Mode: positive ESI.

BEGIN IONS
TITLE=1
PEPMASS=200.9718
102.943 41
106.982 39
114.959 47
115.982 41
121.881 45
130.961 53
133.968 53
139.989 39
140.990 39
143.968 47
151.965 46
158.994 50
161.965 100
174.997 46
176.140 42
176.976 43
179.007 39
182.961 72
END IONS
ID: Losses from the precursor: H2O to 182.961. No confident formula. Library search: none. Observed at 598 s.

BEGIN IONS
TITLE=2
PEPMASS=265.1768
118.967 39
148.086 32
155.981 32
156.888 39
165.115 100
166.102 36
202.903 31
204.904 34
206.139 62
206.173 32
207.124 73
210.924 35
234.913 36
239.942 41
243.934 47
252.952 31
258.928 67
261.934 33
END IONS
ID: Best ion formula, uncertain: C12H21N6O+. Another ion of the same compound would help confirm this. Some main peaks are unassigned, so the spectrum may be mixed. Observed at 598 s.

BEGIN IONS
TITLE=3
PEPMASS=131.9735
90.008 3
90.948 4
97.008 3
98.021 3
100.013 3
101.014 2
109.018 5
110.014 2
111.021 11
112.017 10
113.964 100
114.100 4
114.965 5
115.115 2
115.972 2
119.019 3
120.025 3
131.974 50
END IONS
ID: Likely inorganic or metal-containing ion. Confidence 0.80. Observed at 601 s.

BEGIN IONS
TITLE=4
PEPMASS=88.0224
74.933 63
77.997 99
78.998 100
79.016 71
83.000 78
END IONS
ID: Composition C3H6NS+; not identified further. A better scan would help confirm this. Observed at 600 s.

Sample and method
Study organism: Homo sapiens
Instrument: maXis
Method: UPLC-Q-TOF maXis positive mode
Material: personal beauty product
Dataset: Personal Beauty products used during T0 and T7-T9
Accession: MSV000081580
